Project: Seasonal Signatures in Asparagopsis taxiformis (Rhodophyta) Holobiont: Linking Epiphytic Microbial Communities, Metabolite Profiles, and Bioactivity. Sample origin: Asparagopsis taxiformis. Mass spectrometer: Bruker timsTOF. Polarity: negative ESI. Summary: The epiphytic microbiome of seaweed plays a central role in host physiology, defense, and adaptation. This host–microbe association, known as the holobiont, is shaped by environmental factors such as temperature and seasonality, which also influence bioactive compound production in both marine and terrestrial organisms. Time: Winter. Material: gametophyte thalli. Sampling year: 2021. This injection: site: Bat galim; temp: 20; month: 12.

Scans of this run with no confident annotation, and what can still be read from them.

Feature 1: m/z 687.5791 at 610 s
MAJOR, 40-100%: 641.571 [C39H77O6- loss of CH2O2]. MODERATE, 10-40%: 642.563, 642.575. MINOR, 0-10%: 296.230, 312.288.
Result: Ion formula probably C40H79O8-. A better scan would help confirm this.

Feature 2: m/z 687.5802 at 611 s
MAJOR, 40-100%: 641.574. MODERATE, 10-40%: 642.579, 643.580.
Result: Likely inorganic or metal-containing ion.

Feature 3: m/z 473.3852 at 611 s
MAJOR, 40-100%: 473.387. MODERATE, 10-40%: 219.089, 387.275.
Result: Ion formula probably C27H53O6-. This ion alone may not settle the call.

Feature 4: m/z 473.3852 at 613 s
MAJOR, 40-100%: 473.386 [C27H53O6- (precursor)]. MODERATE, 10-40%: 219.087 [C9H15O6-], 457.354 [C26H49O6- loss of CH4].
Result: Ion formula probably C27H53O6-. This ion alone may not settle the call.

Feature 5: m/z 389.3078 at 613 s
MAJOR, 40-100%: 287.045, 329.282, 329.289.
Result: Composition C25H41O3-; not identified further. A better scan would help confirm this. Some main peaks are unassigned, so the spectrum may be mixed.

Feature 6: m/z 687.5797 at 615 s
MAJOR, 40-100%: 641.573 [C39H77O6- loss of CH2O2]. MODERATE, 10-40%: 213.083, 642.571.
Result: Ion formula probably C40H79O8-. A better scan would help confirm this.

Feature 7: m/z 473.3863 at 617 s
MAJOR, 40-100%: 473.386 [C27H53O6- (precursor)]. MODERATE, 10-40%: 219.087 [C9H15O6-], 457.357.
Result: Ion formula probably C27H53O6-. A better scan would help confirm this.

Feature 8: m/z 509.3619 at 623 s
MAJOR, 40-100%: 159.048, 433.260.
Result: Ion formula probably C27H54ClO6-. This ion alone may not settle the call. Some main peaks are unassigned, so the spectrum may be mixed.

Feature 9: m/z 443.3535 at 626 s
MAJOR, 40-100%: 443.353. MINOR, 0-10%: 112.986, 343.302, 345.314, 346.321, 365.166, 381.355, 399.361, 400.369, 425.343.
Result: Composition C29H47O3-; not identified further. A better scan would help confirm this.

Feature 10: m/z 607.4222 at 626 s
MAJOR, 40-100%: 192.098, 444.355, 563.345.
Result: Ion formula probably C35H59O8-. A better scan would help confirm this. Some main peaks are unassigned, so the spectrum may be mixed.

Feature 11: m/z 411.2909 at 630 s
MAJOR, 40-100%: 365.284 [C26H37O- loss of CH2O2]. MINOR, 0-10%: 366.287.
Result: Composition C27H39O3-; not identified further. A better scan would help confirm this.

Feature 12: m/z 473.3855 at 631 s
MAJOR, 40-100%: 473.385 [C27H53O6- (precursor)]. MODERATE, 10-40%: 387.277 [C21H39O6- loss of C6H14]. MINOR, 0-10%: 457.352.
Result: Ion formula probably C27H53O6-. A better scan would help confirm this.

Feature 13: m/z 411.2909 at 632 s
MAJOR, 40-100%: 365.285 [C26H37O- loss of CH2O2]. MODERATE, 10-40%: 366.288.
Result: Composition C27H39O3-; not identified further. A better scan would help confirm this.

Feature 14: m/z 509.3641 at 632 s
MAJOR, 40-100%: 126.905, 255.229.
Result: Ion formula probably C33H49O4-. A better scan would help confirm this. Some main peaks are unassigned, so the spectrum may be mixed.

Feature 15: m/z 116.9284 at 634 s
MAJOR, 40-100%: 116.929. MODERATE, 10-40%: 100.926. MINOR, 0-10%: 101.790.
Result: Likely inorganic or metal-containing ion. A better scan would help confirm this.
